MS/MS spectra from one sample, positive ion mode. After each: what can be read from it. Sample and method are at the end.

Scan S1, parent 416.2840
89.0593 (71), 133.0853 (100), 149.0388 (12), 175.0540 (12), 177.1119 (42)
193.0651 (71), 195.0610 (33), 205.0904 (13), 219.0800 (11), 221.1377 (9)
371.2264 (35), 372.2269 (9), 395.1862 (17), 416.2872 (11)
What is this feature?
C18H42NO9+; most likely C18H38O9 as [M+NH4]+. No structure assigned. Class: Organooxygen compounds. Eluted at 2.8 min.
Chance of each structure for C18H38O9 [M+NH4]+: 3,6,9,12,15,18,21,24-octaoxahexacosan-1-ol, CCOCCOCCOCCOCCOCCOCCOCCOCCO, p=41% | something else, p=59%
Annotated peaks: 416.2872 = C18H42NO9+ precursor | 371.2264 = C16H35O9+ (C2H7N lost) | 221.1377 = C10H21O5+ | 177.1119 = C8H17O4+ | 133.0853 = C6H13O3+ | 89.0593 = C4H9O2+

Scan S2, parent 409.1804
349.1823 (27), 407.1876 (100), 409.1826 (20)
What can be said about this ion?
Best ion formula, uncertain: C19H30NaO8+. A better scan would help confirm this. Some main peaks are unassigned, so the spectrum may be mixed. Eluted at 2.9 min.

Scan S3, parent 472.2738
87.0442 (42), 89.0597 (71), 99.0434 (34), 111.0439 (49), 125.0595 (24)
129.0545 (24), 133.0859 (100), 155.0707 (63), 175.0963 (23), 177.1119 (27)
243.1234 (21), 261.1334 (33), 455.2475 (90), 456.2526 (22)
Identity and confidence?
C20H42NO11+; most likely C20H38O11 as [M+NH4]+. No structure assigned. Eluted at 2.9 min.
Chance of each structure for C20H38O11 [M+NH4]+: OCCOCCOCCOCCOC=COC=COCCOCCOCCOCCO (in silico), p=6% | OCCOCCOCCOCCOC1COC2C(OCCOCCOCCO)COC12 (in silico), p=4% | something else, p=90%
Annotated peaks: 455.2475 = C20H39O11+ (NH3 lost) | 243.1234 = C12H19O5+ | 177.1119 = C8H17O4+ | 175.0963 = C8H15O4+ | 155.0707 = C8H11O3+ | 133.0859 = C6H13O3+ | 129.0545 = C6H9O3+ | 125.0595 = C7H9O2+ | 111.0439 = C6H7O2+ | 99.0434 = C5H7O2+ | 89.0597 = C4H9O2+ | 87.0442 = C4H7O2+

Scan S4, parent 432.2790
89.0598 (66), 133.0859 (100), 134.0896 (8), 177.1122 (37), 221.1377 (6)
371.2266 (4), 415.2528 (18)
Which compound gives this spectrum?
Likely Nonaethylene glycol, OCCOCCOCCOCCOCCOCCOCCOCCOCCO (C18H38O10, [M+NH4]+). Class: Organooxygen compounds. Eluted at 2.9 min.
Chance of each structure for C18H38O10 [M+NH4]+: Nonaethylene glycol, OCCOCCOCCOCCOCCOCCOCCOCCOCCO, p=87% | something else, p=13%
Annotated peaks: 415.2528 = C18H39O10+ (NH3 lost) | 371.2266 = C16H35O9+ (C2H7NO lost) | 221.1377 = C10H21O5+ | 177.1122 = C8H17O4+ | 133.0859 = C6H13O3+ | 89.0598 = C4H9O2+

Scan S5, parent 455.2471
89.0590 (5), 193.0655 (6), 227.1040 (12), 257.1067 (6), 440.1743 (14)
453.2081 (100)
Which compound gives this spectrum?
Best ion formula, uncertain: C20H39O11+. This ion alone may not settle the call. Some main peaks are unassigned, so the spectrum may be mixed. Eluted at 3.0 min.

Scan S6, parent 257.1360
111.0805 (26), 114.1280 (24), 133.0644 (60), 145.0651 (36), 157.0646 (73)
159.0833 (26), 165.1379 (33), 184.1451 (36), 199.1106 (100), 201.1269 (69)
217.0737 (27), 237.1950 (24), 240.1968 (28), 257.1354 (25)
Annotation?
Fragments with one fitting formula: 114.1280 C7H16N+. Formula: undetermined. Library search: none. Eluted at 3.1 min.

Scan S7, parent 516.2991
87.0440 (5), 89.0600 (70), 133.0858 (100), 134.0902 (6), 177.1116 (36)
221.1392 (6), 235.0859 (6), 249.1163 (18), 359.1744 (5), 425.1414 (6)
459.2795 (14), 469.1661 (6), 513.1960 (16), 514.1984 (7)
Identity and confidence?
C22H46NO12+; most likely C22H42O12 as [M+NH4]+. No structure assigned. A better scan would help confirm this. Eluted at 3.1 min.
Chance of each structure for C22H42O12 [M+NH4]+: OCCOCCOCCOCCOC1COC2C(OCCOCCOCCOCCO)COC12, p=28% | O=C(CCCCC(=O)OCCOCCOCCOCCO)OCCOCCOCCOCCO, p=13% | something else, p=59%
Annotated peaks: 459.2795 = C20H43O11+ (C2H3NO lost) | 221.1392 = C10H21O5+ | 177.1116 = C8H17O4+ | 133.0858 = C6H13O3+ | 89.0600 = C4H9O2+ | 87.0440 = C4H7O2+

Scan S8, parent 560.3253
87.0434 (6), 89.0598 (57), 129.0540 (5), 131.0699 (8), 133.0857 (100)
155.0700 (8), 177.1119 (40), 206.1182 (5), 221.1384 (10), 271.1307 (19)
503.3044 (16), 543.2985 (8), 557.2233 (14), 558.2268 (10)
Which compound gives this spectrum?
Best ion formula, uncertain: C24H50NO13+. A better scan would help confirm this. Eluted at 3.2 min.
Annotated peaks: 543.2985 = C24H47O13+ (NH3 lost) | 503.3044 = C22H47O12+ (C2H3NO lost) | 221.1384 = C10H21O5+ | 206.1182 = C12H16NO2+ | 177.1119 = C8H17O4+ | 155.0700 = C8H11O3+ | 133.0857 = C6H13O3+ | 131.0699 = C6H11O3+ | 129.0540 = C6H9O3+ | 89.0598 = C4H9O2+ | 87.0434 = C4H7O2+

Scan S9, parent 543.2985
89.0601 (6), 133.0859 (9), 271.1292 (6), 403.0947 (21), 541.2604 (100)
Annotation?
Best ion formula, uncertain: C24H47O13+. A better scan would help confirm this. Some main peaks are unassigned, so the spectrum may be mixed. Eluted at 3.2 min.

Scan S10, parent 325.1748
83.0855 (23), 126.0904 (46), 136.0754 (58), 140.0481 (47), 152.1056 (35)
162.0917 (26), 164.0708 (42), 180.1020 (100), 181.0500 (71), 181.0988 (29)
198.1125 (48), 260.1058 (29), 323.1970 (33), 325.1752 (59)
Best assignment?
Best ion formula, uncertain: C16H25N2O5+. This spectrum alone may not be enough to confirm it. Eluted at 3.3 min.
Annotated peaks: 325.1752 = C16H25N2O5+ precursor | 198.1125 = C10H16NO3+ | 181.0988 = C9H13N2O2+ | 181.0500 = C9H9O4+ | 180.1020 = C10H14NO2+ | 164.0708 = C9H10NO2+ | 162.0917 = C10H12NO+ | 136.0754 = C8H10NO+ | 126.0904 = C7H12NO+ | 83.0855 = C6H11+

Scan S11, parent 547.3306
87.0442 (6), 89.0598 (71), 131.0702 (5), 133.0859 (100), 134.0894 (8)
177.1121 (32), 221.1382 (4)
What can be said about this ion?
Likely dodecaethylene glycol, OCCOCCOCCOCCOCCOCCOCCOCCOCCOCCOCCOCCO (C24H50O13, [M+H]+). Class: Organooxygen compounds. Eluted at 3.3 min.
Chance of each structure for C24H50O13 [M+H]+: dodecaethylene glycol, OCCOCCOCCOCCOCCOCCOCCOCCOCCOCCOCCOCCO, p=83% | something else, p=17%
Annotated peaks: 221.1382 = C10H21O5+ | 177.1121 = C8H17O4+ | 133.0859 = C6H13O3+ | 131.0702 = C6H11O3+ | 89.0598 = C4H9O2+ | 87.0442 = C4H7O2+

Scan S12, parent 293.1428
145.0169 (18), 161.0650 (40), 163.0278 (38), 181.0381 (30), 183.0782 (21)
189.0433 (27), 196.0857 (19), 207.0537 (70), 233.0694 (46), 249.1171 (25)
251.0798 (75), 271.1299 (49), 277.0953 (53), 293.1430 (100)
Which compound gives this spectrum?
Probably not a sample metabolite as such: calcium adduct ion, CaC15H25O3+. Eluted at 3.3 min.

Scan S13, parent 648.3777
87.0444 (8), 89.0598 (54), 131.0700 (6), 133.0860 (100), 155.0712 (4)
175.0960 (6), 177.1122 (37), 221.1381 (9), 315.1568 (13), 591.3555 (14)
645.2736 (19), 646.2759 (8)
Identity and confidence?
C28H58NO15+; most likely C28H54O15 as [M+NH4]+. No structure assigned. Eluted at 3.4 min.
Chance of each structure for C28H54O15 [M+NH4]+: O=C(O)CCCCC(=O)OCCOCCOCCOCCOCCOCCOCCOCCOCCOCCOCCO, p=12% | O=C(CCCCC(=O)OCCOCCOCCOCCOCCOCCO)OCCOCCOCCOCCOCCO (in silico), p=5% | OCCOCCOCCOCCOCCOCCOC1COC2C(OCCOCCOCCOCCOCCO)COC12 (in silico), p=5% | something else, p=78%
Annotated peaks: 591.3555 = C26H55O14+ (C2H3NO lost) | 221.1381 = C10H21O5+ | 177.1122 = C8H17O4+ | 175.0960 = C8H15O4+ | 155.0712 = C8H11O3+ | 133.0860 = C6H13O3+ | 131.0700 = C6H11O3+ | 89.0598 = C4H9O2+ | 87.0444 = C4H7O2+

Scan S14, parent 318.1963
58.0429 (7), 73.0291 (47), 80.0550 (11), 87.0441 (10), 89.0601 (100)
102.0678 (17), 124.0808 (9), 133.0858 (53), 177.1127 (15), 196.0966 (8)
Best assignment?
Fragments with one fitting formula: 89.0601 C4H9O2+, 87.0441 C4H7O2+, 73.0291 C3H5O2+. Often a marker: 89.0601 (polyethylene glycol unit); isomers are possible. Formula: undetermined. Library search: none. Eluted at 3.5 min.

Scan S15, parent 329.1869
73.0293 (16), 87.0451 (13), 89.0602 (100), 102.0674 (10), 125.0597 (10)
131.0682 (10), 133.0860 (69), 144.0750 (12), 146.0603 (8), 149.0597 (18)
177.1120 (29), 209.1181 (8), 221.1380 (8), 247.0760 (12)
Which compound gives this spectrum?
Fragments with one fitting formula: 89.0602 C4H9O2+, 87.0451 C4H7O2+, 73.0293 C3H5O2+. Often a marker: 89.0602 (polyethylene glycol unit); isomers are possible. Formula: undetermined. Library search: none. Eluted at 3.5 min.

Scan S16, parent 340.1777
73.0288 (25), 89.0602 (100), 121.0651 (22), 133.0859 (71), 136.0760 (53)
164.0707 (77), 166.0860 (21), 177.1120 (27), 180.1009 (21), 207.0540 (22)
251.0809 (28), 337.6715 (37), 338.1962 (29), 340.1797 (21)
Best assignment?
Fragments with one fitting formula: 89.0602 C4H9O2+, 73.0288 C3H5O2+. Often a marker: 89.0602 (polyethylene glycol unit); isomers are possible. Tentative formulas, best first: C17H26NO6+, score 0.26. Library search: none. Eluted at 3.5 min.

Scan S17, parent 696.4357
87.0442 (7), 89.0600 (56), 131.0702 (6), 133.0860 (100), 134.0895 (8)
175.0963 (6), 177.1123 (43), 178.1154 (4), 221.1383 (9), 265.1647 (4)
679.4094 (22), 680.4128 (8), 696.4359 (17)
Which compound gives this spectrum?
Likely HO-PEG15-OH, OCCOCCOCCOCCOCCOCCOCCOCCOCCOCCOCCOCCOCCOCCOCCO (C30H62O16, [M+NH4]+). Class: Organooxygen compounds. Eluted at 3.5 min.
Chance of each structure for C30H62O16 [M+NH4]+: HO-PEG15-OH, OCCOCCOCCOCCOCCOCCOCCOCCOCCOCCOCCOCCOCCOCCOCCO, p=76% | something else, p=24%
Annotated peaks: 696.4359 = C30H66NO16+ precursor | 679.4094 = C30H63O16+ (NH3 lost) | 265.1647 = C12H25O6+ | 221.1383 = C10H21O5+ | 177.1123 = C8H17O4+ | 175.0963 = C8H15O4+ | 133.0860 = C6H13O3+ | 131.0702 = C6H11O3+ | 89.0600 = C4H9O2+ | 87.0442 = C4H7O2+

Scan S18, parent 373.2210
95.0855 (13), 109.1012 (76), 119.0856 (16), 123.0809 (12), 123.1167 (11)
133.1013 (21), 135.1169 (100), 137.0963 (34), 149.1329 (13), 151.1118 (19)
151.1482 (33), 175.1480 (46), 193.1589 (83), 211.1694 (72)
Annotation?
C19H33O7+; most likely C19H32O7 as [M+H]+. No structure assigned. Class: Fatty Acyls. Eluted at 3.6 min.
Chance of each structure for C19H32O7 [M+H]+: CC1=CC(=O)CC(C)(C)C1CCC(C)OC1OC(CO)C(O)C(O)C1O, p=12% | something else, p=88%
Annotated peaks: 211.1694 = C13H23O2+ | 193.1589 = C13H21O+ | 175.1480 = C13H19+ | 151.1482 = C11H19+ | 151.1118 = C10H15O+ | 149.1329 = C11H17+ | 137.0963 = C9H13O+ | 135.1169 = C10H15+ | 133.1013 = C10H13+ | 123.1167 = C9H15+ | 123.0809 = C8H11O+ | 119.0856 = C9H11+ | 109.1012 = C8H13+ | 95.0855 = C7H11+

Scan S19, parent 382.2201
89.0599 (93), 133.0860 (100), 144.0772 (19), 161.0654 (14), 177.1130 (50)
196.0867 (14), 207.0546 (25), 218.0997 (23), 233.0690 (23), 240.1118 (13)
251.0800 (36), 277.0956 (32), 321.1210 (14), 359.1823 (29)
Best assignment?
C20H32NO6+; most likely C20H31NO6 as [M+H]+. No structure assigned. A better scan would help confirm this. Eluted at 3.6 min.
Chance of each structure for C20H31NO6 [M+H]+: O=C(O)CCCCCCCCCCC(=O)NCC(O)c1ccc(O)c(O)c1 (in silico), p=16% | something else, p=84%
Annotated peaks: 177.1130 = C8H17O4+ | 133.0860 = C6H13O3+ | 89.0599 = C4H9O2+

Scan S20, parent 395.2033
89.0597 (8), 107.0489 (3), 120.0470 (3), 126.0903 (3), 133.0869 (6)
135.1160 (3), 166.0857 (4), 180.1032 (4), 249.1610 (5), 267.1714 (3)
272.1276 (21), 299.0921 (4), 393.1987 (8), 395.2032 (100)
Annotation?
[M+Na]+ of C19H32O7; a weak lead is Megastigm-5-en-4-one 9-glucoside, CC1=C(CCC(C)OC2OC(CO)C(O)C(O)C2O)C(C)(C)CCC1=O or something close to it. Class: Fatty Acyls. This ion alone may not settle the call. Eluted at 3.6 min.
Annotated peaks: 133.0869 = C6H13O3+ | 89.0597 = C4H9O2+

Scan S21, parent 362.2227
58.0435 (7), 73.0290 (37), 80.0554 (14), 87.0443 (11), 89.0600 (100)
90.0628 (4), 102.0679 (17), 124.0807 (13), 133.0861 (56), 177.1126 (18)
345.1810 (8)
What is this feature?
Fragments with one fitting formula: 89.0600 C4H9O2+, 87.0443 C4H7O2+, 73.0290 C3H5O2+. Often a marker: 89.0600 (polyethylene glycol unit); isomers are possible. Formula: undetermined. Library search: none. Eluted at 3.6 min.

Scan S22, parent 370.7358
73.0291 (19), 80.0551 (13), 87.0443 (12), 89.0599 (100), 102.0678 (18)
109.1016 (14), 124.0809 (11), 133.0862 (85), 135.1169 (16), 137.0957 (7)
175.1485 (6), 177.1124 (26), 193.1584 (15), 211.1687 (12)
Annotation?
Fragments with one fitting formula: 89.0599 C4H9O2+, 87.0443 C4H7O2+, 73.0291 C3H5O2+. Often a marker: 89.0599 (polyethylene glycol unit); isomers are possible. Formula: undetermined. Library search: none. Eluted at 3.6 min.

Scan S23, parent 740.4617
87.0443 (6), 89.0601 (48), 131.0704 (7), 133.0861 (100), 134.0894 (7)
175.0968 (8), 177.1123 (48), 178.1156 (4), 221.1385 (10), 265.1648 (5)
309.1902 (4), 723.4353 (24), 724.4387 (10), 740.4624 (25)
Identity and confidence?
Tentatively HO-PEG16-OH, OCCOCCOCCOCCOCCOCCOCCOCCOCCOCCOCCOCCOCCOCCOCCOCCO (C32H66O17, [M+NH4]+). Class: Organooxygen compounds. Eluted at 3.6 min.
Chance of each structure for C32H66O17 [M+NH4]+: HO-PEG16-OH, OCCOCCOCCOCCOCCOCCOCCOCCOCCOCCOCCOCCOCCOCCOCCOCCO, p=69% | something else, p=31%
Annotated peaks: 740.4624 = C32H70NO17+ precursor | 723.4353 = C32H67O17+ (NH3 lost) | 309.1902 = C14H29O7+ | 265.1648 = C12H25O6+ | 221.1385 = C10H21O5+ | 177.1123 = C8H17O4+ | 175.0968 = C8H15O4+ | 133.0861 = C6H13O3+ | 131.0704 = C6H11O3+ | 89.0601 = C4H9O2+ | 87.0443 = C4H7O2+

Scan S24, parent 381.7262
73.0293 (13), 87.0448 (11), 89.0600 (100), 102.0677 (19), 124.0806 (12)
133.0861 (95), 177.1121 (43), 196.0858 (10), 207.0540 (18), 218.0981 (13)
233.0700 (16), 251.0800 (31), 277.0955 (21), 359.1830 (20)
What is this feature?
Fragments with one fitting formula: 89.0600 C4H9O2+, 87.0448 C4H7O2+, 73.0293 C3H5O2+. Often a marker: 89.0600 (polyethylene glycol unit); isomers are possible. Formula: undetermined. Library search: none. Eluted at 3.6 min.

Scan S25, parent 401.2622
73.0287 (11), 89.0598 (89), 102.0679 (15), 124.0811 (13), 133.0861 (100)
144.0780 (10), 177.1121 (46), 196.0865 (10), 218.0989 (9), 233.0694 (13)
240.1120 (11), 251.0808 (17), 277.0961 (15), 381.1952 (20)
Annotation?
Fragments with one fitting formula: 89.0598 C4H9O2+, 73.0287 C3H5O2+. Often a marker: 89.0598 (polyethylene glycol unit); isomers are possible. Formula: undetermined. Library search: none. Eluted at 3.6 min.

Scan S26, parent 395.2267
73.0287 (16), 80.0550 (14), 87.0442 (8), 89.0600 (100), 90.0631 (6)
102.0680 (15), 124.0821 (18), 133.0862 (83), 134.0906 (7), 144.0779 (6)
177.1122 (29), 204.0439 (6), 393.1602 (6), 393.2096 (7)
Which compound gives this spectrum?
Probably not a sample metabolite as such: magnesium adduct ion, MgC18H33N3O5+. Eluted at 3.7 min.

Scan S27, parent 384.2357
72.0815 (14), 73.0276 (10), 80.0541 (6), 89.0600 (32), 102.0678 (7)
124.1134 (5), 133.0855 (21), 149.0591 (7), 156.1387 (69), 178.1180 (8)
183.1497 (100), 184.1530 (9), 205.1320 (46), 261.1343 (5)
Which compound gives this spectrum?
Fragments with one fitting formula: 124.1134 C8H14N+, 89.0600 C4H9O2+, 73.0276 C3H5O2+, 72.0815 C4H10N+. Often a marker: 89.0600 (polyethylene glycol unit); isomers are possible. Formula: undetermined. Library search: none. Eluted at 3.7 min.

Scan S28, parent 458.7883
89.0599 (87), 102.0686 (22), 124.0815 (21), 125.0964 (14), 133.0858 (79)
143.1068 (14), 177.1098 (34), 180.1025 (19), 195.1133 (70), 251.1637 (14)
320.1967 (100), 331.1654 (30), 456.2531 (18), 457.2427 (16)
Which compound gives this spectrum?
Fragments with one fitting formula: 89.0599 C4H9O2+. Often a marker: 89.0599 (polyethylene glycol unit); isomers are possible. Formula: undetermined. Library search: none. Eluted at 3.8 min.

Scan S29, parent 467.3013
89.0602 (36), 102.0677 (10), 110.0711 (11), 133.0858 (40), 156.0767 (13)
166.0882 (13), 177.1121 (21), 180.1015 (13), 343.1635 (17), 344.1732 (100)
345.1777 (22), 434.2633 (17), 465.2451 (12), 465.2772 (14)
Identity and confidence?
Fragments with one fitting formula: 89.0602 C4H9O2+. Often a marker: 89.0602 (polyethylene glycol unit); isomers are possible. Formula: undetermined. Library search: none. Eluted at 3.8 min.

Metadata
Species: Homo sapiens
Mass spectrometer: impact
This injection: clinical group: healthy; extract: methanol-water (1:1); material: feces; method: C18 reverse phase, positive ESI, Bruker Maxis Impact
Project: SEED Grants - - Fecal
